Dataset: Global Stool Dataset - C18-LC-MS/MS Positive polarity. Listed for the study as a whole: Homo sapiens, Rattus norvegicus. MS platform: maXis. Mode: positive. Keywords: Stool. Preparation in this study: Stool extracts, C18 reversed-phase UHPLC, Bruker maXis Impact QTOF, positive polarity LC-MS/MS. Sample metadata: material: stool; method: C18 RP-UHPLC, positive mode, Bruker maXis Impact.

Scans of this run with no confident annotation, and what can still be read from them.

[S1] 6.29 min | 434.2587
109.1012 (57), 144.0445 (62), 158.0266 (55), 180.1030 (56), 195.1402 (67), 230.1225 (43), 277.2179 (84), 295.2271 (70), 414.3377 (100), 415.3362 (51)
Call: Fragments with one fitting formula: 109.1012 C8H13+.

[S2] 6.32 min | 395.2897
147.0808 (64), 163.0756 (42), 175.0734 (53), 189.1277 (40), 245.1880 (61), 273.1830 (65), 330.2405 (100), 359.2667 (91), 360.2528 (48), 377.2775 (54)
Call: Best ion formula, uncertain: C22H39N2O4+. This spectrum alone may not be enough to confirm it.
Peak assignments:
  147.0808 C10H11O+
  163.0756 C10H11O2+
  175.0734 C11H11O2+
  189.1277 C13H17O+
  245.1880 C17H25O+ loss of C5H14N2O3
  330.2405 C21H32NO2+ loss of CH7NO2
  359.2667 C22H35N2O2+ loss of 2 H2O
  360.2528 C22H34NO3+ loss of H2O + NH3
  377.2775 C22H37N2O3+ loss of H2O

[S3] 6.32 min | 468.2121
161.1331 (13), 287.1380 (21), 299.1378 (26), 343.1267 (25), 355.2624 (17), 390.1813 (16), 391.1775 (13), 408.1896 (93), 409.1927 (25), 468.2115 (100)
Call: Best ion formula, uncertain: C25H30N3O6+.
Peak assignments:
  161.1331 C12H17+
  287.1380 C16H19N2O3+ loss of C9H11NO3
  299.1378 C17H19N2O3+ loss of C8H11NO3
  343.1267 C18H19N2O5+ loss of C7H11NO
  390.1813 C23H24N3O3+ loss of C2H6O3
  408.1896 C23H26N3O4+ loss of C2H4O2
  468.2115 C25H30N3O6+ (precursor)

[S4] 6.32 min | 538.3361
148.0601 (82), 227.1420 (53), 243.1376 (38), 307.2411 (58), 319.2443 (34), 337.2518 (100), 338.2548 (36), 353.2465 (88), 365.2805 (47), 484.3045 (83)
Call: Tentatively Glu-CA, CC(CCC(=O)NC(CCC(=O)O)C(=O)O)C1CCC2C3C(O)CC4CC(O)CCC4(C)C3CC(O)C12C (C29H47NO8, [M+H]+). Class: Steroids and steroid derivatives.
Peak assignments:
  148.0601 C5H10NO4+
  227.1420 C16H19O+
  243.1376 C16H19O2+
  319.2443 C17H35O5+
  365.2805 C26H37O+ loss of C3H11NO7
  484.3045 C29H42NO5+ loss of 3 H2O
Ranked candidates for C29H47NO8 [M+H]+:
  Glu-CA, CC(CCC(=O)NC(CCC(=O)O)C(=O)O)C1CCC2C3C(O)CC4CC(O)CCC4(C)C3CC(O)C12C: 0.53
  not listed: 0.47

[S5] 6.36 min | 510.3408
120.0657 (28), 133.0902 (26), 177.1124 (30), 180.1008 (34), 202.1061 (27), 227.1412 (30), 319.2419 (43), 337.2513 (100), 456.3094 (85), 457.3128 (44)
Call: Composition C28H48NO7+; not identified further.
Peak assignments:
  120.0657 C4H10NO3+
  180.1008 C10H14NO2+
  202.1061 C9H16NO4+
  227.1412 C16H19O+
  456.3094 C28H42NO4+ loss of 3 H2O
  457.3128 C25H45O7+ loss of C3H3N

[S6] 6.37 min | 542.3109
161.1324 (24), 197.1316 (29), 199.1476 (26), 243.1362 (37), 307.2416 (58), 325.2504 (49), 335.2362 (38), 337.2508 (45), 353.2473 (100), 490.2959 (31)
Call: Fragments with one fitting formula: 161.1324 C12H17+. Tentative formulas, best first: C31H44NO7+ (score 0.28, explains 100%). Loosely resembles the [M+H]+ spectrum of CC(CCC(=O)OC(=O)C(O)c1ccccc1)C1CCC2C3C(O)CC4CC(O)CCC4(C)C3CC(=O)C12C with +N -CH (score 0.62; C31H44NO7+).

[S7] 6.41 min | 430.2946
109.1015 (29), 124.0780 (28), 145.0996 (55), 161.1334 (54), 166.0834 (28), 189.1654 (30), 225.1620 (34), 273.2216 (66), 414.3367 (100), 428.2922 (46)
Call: Composition C26H40NO4+; not identified further. This scan alone may not settle the call.
Peak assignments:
  109.1015 C8H13+
  145.0996 C11H13+
  161.1334 C12H17+
  225.1620 C17H21+
  273.2216 C19H29O+ loss of C7H11NO3

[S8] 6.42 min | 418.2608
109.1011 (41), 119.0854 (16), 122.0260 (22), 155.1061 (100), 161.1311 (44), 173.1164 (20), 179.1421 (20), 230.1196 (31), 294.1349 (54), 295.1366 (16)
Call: Ion C21H40NO5S+, likely [M+H]+ of C21H39NO5S; structure open.
Peak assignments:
  109.1011 C8H13+
  119.0854 C9H11+
  122.0260 C3H8NO2S+
  155.1061 C9H15O2+
  161.1311 C12H17+
  173.1164 C9H17O3+
  179.1421 C12H19O+
  230.1196 C11H20NO2S+ loss of C10H20O3
  294.1349 C12H24NO5S+ loss of C9H16

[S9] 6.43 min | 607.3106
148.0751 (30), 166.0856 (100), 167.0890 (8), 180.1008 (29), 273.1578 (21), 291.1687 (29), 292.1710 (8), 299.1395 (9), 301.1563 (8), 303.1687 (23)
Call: Ion C33H43N4O7+, likely [M+H]+ of C33H42N4O7; structure open. Class: Tetrapyrroles and derivatives.
Peak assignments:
  148.0751 C9H10NO+
  166.0856 C9H12NO2+
  180.1008 C10H14NO2+
  273.1578 C16H21N2O2+
  291.1687 C16H23N2O3+
  303.1687 C17H23N2O3+

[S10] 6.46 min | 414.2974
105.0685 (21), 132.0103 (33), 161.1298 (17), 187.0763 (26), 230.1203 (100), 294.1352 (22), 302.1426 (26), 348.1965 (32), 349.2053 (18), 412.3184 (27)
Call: Best ion formula, uncertain: C26H40NO3+. This scan alone may not settle the call. Some main peaks are unassigned, so the spectrum may be mixed.

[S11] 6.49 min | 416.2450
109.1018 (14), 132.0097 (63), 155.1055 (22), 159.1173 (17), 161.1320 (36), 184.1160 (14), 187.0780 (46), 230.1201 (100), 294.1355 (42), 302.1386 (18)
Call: Fragments with one fitting formula: 161.1320 C12H17+, 159.1173 C12H15+, 109.1018 C8H13+. Tentative formulas, best first: C21H38NO5S+ (score 0.33, explains 90%).

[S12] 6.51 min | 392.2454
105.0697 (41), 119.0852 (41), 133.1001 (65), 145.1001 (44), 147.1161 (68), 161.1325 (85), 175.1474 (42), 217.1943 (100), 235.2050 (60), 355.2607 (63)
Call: Best ion formula, uncertain: C22H34NO5+. This scan alone may not settle the call.
Peak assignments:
  105.0697 C8H9+
  119.0852 C9H11+
  133.1001 C10H13+
  145.1001 C11H13+
  147.1161 C11H15+
  161.1325 C12H17+
  175.1474 C13H19+
  217.1943 C16H25+ loss of C6H9NO5
  235.2050 C16H27O+ loss of C6H7NO4

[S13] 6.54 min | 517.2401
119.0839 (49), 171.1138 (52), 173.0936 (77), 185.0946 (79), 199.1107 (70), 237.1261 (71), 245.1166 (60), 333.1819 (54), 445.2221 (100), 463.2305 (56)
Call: Ion C28H37O9+, likely [M+H]+ of C28H36O9; structure open. This scan alone may not settle the call.
Peak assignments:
  119.0839 C9H11+
  185.0946 C13H13O+
  199.1107 C14H15O+
  237.1261 C17H17O+
  245.1166 C15H17O3+
  333.1819 C23H25O2+ loss of C5H12O7
  445.2221 C25H33O7+ loss of C3H4O2
  463.2305 C25H35O8+ loss of C3H2O

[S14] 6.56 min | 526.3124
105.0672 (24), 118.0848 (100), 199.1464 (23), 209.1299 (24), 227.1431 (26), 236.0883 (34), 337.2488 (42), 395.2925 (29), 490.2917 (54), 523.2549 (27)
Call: Best ion formula, uncertain: C31H44NO6+. Another ion of the same compound would help confirm this.
Peak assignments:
  118.0848 C5H12NO2+
  199.1464 C15H19+
  227.1431 C16H19O+
  337.2488 C24H33O+ loss of C7H11NO5
  395.2925 C27H39O2+ loss of C4H5NO4
  490.2917 C31H40NO4+ loss of 2 H2O

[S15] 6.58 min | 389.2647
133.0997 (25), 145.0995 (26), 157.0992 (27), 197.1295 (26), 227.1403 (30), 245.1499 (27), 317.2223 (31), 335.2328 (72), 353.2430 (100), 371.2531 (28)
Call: Composition C24H37O4+; not identified further. This scan alone may not settle the call. Some main peaks are unassigned, so the spectrum may be mixed.

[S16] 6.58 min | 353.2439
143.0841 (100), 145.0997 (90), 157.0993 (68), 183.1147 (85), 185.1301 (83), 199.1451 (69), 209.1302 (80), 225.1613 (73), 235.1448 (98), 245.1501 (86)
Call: Composition C24H33O2+; not identified further. This scan alone may not settle the call. Some main peaks are unassigned, so the spectrum may be mixed.

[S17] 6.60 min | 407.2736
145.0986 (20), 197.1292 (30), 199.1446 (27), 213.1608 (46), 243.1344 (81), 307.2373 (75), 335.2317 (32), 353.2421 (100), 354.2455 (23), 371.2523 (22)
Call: Neutral losses: 2 H2O to 371.2523, 3 H2O to 353.2421.

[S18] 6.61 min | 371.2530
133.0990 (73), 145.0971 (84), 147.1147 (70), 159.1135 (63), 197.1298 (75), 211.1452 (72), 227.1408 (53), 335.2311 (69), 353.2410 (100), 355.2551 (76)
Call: Neutral losses: H2O to 353.2410, 2 H2O to 335.2311. Tentative formulas, best first: C19H35N2O5+ (score 0.84, explains 70%). If right, neutral C19H34N2O5, [M+H]+. Under C19H35N2O5+: peaks explained: 353.2410 C19H33N2O4+, 335.2311 C19H31N2O3+, 227.1408 C16H19O+, 211.1452 C11H19N2O2+, 159.1135 C7H15N2O2+, 145.0971 C6H13N2O2+.

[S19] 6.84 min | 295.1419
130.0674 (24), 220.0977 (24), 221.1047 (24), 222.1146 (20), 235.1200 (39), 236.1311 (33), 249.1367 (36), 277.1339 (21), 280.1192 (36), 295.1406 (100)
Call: Composition C18H19N2O2+; not identified further.
Peak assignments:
  221.1047 C15H13N2+ loss of C3H6O2
  249.1367 C17H17N2+ loss of CH2O2
  277.1339 C18H17N2O+ loss of H2O
  295.1406 C18H19N2O2+ (precursor)

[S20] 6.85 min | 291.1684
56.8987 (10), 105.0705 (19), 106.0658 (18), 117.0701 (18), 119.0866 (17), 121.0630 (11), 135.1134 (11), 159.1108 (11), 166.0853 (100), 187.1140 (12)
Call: Ion C16H23N2O3+, likely [M+H]+ of C16H22N2O3; structure open. This scan alone may not settle the call.
Peak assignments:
  105.0705 C8H9+ loss of C8H14N2O3
  106.0658 C7H8N+ loss of C9H15NO3
  117.0701 C9H9+ loss of C7H14N2O3
  119.0866 C9H11+ loss of C7H12N2O3
  121.0630 C8H9O+ loss of C8H14N2O2
  135.1134 C5H15N2O2+ loss of C11H8O
  166.0853 C9H12NO2+ loss of C7H11NO

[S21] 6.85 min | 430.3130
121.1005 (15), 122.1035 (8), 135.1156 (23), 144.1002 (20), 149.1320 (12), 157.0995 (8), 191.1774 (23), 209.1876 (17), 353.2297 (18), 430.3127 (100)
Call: Best ion formula, uncertain: C23H44NO6+. This scan alone may not settle the call.
Peak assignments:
  121.1005 C9H13+
  135.1156 C10H15+
  144.1002 C7H14NO2+
  149.1320 C11H17+
  157.0995 C12H13+
  191.1774 C14H23+
  209.1876 C14H25O+
  353.2297 C20H33O5+ loss of C3H11NO
  430.3127 C23H44NO6+ (precursor)

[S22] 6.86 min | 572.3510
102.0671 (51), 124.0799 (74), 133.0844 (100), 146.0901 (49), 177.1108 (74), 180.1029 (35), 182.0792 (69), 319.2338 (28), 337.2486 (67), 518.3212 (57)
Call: Neutral losses: 3 H2O to 518.3212.

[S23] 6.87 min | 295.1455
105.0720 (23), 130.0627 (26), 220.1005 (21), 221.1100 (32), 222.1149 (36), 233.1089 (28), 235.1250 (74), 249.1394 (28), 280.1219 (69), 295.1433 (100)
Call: Composition C18H19N2O2+; not identified further. This scan alone may not settle the call.

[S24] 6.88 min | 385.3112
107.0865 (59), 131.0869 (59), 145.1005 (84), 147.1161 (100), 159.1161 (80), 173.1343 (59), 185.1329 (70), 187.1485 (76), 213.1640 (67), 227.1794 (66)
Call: Best ion formula, uncertain: C26H41O2+.
Peak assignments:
  107.0865 C8H11+
  145.1005 C11H13+
  147.1161 C11H15+
  159.1161 C12H15+
  185.1329 C14H17+
  187.1485 C14H19+ loss of C12H22O2
  213.1640 C16H21+ loss of C10H20O2
  227.1794 C17H23+ loss of C9H18O2

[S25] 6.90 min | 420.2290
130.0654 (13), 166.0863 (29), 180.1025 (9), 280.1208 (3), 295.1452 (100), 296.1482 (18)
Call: Best ion formula, uncertain: C25H30N3O3+.
Peak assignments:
  130.0654 C9H8N+
  166.0863 C9H12NO2+
  180.1025 C10H14NO2+

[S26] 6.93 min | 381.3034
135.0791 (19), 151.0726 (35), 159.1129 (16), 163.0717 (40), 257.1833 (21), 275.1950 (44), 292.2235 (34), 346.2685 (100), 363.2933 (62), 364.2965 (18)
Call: Neutral losses: H2O to 363.2933.

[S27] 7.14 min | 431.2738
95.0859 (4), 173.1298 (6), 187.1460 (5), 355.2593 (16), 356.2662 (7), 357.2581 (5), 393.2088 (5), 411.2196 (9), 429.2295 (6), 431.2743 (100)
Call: Composition C24H40NaO5+; not identified further. This scan alone may not settle the call.

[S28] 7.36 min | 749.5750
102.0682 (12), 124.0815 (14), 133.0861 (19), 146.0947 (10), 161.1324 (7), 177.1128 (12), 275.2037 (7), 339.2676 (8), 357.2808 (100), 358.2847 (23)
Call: Best ion formula, uncertain: C48H77O6+. Class: Steroids and steroid derivatives.
Peak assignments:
  161.1324 C12H17+
  339.2676 C24H35O+
  357.2808 C24H37O2+

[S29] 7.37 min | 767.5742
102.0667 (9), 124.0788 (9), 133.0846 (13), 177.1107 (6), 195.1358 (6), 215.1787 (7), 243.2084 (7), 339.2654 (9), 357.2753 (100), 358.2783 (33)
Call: [M+H]+ of C48H78O7; a weak lead is CC(CCC(=O)OC1CCC2(C)C(CCC3C2CC(O)C2(C)C(C(C)CCC(=O)O)CCC32)C1)C1CCC2C3CCC4CC(O)CCC4(C)C3CC(O)C12C or something close to it.
Peak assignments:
  195.1358 C12H19O2+
  215.1787 C16H23+
  243.2084 C18H27+
  339.2654 C24H35O+
  357.2753 C24H37O2+
Ranked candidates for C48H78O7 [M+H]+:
  CC(CCC(=O)OC1CCC2(C)C(C1)CC(O)C1C2CCC2(C)C(C(C)CCC(=O)O)CCC12)C1CCC2C3C(O)CC4CC(O)CCC4(C)C3CCC12C: 0.12
  CC(CCC(=O)OC1CCC2(C)C(CCC3C2CC(O)C2(C)C(C(C)CCC(=O)O)CCC32)C1)C1CCC2C3CCC4CC(O)CCC4(C)C3CC(O)C12C: 0.08
  CC(CCC(=O)O)C1CCC2C3C(O)CC4CC(OC(=O)CCC(C)C5CCC6C7CCC8CC(O)CCC8(C)C7CC(O)C56C)CCC4(C)C3CCC12C: 0.03
  CC(CCC(=O)OC1CCC2(C)C(C1)CC(O)C1C2CCC2(C)C(C(C)CCC(=O)O)CCC12)C1CCC2C3CC(O)C4CC(O)CCC4(C)C3CCC12C: 0.03
  CC(CCC(=O)OC1CC2CC(O)CCC2(C)C2CCC3(C)C(C(C)CCC(=O)O)CCC3C12)C1CCC2C3C(O)CC4CC(O)CCC4(C)C3CCC12C: 0.03
  not listed: 0.71

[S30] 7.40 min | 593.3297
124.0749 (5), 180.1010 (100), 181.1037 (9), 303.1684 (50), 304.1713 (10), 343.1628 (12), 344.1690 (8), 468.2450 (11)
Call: Ion C33H45N4O6+, likely [M+H]+ of C33H44N4O6; structure open. Class: Tetrapyrroles and derivatives. This scan alone may not settle the call.
Peak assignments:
  124.0749 C7H10NO+
  180.1010 C10H14NO2+
  303.1684 C17H23N2O3+
  468.2450 C26H34N3O5+ loss of C7H11NO
Ranked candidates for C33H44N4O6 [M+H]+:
  Urobilinogen, CCC1=C(C)C(Cc2[nH]c(Cc3[nH]c(CC4NC(=O)C(C)=C4CC)c(C)c3CCC(=O)O)c(CCC(=O)O)c2C)NC1=O: 0.38
  C=CC1=C(O)NC(Cc2[nH]c(Cc3[nH]c(C=C4NC(=O)C(C)C4CC)c(C)c3CCC(=O)O)c(CCC(=O)O)c2C)C1C: 0.03
  not listed: 0.59

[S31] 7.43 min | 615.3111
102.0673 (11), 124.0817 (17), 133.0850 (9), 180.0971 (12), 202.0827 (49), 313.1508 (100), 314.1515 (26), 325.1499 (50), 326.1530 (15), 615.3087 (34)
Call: Ion C33H44N4NaO6+, likely [M+Na]+ of C33H44N4O6; structure open. Class: Tetrapyrroles and derivatives.
Peak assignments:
  180.0971 C5H14N3O4+
  615.3087 C33H44N4NaO6+ (precursor)
Ranked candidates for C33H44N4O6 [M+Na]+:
  Urobilinogen, CCC1=C(C)C(Cc2[nH]c(Cc3[nH]c(CC4NC(=O)C(C)=C4CC)c(C)c3CCC(=O)O)c(CCC(=O)O)c2C)NC1=O: 0.56
  CCC1=C(C)C(Cc2[nH]c(Cc3[nH]c(CC4NC(=O)C(CC)=C4C)c(C)c3CCC(=O)O)c(CCC(=O)O)c2C)NC1=O: 0.16
  not listed: 0.28

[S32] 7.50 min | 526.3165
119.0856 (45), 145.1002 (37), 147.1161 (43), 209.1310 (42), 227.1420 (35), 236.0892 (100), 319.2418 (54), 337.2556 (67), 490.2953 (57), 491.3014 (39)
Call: Best ion formula, uncertain: C28H48NO6S+.
Peak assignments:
  119.0856 C9H11+
  145.1002 C11H13+
  147.1161 C11H15+
  209.1310 C16H17+
  227.1420 C16H19O+
  236.0892 C12H14NO4+
  319.2418 C21H35S+
  490.2953 C28H44NO4S+ loss of 2 H2O

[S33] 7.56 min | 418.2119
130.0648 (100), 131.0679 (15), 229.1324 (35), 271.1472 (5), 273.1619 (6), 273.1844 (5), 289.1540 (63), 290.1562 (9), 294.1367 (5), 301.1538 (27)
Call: Ion C25H28N3O3+, likely [M+H]+ of C25H27N3O3; structure open.
Peak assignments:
  130.0648 C9H8N+
  229.1324 C14H17N2O+ loss of C11H11NO2
  271.1472 C21H19+ loss of C4H9N3O3
  273.1619 C21H21+ loss of C4H7N3O3
  289.1540 C16H21N2O3+ loss of C9H7N
  301.1538 C17H21N2O3+ loss of C8H7N

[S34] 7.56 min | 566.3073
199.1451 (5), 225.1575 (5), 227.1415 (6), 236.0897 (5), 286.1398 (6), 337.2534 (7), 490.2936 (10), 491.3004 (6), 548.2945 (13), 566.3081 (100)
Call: Ion C31H45NNaO7+, likely [M+Na]+ of C31H45NO7; structure open. This scan alone may not settle the call.
Peak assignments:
  286.1398 C15H21NNaO3+
  337.2534 C24H33O+
  548.2945 C31H43NNaO6+ loss of H2O
  566.3081 C31H45NNaO7+ (precursor)
Ranked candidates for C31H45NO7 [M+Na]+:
  CC(CCC(=O)Nc1ccc(O)c(C(=O)O)c1)C1CCC2C3C(O)CC4CC(O)CCC4(C)C3CC(O)C12C (in silico): 0.14
  not listed: 0.86
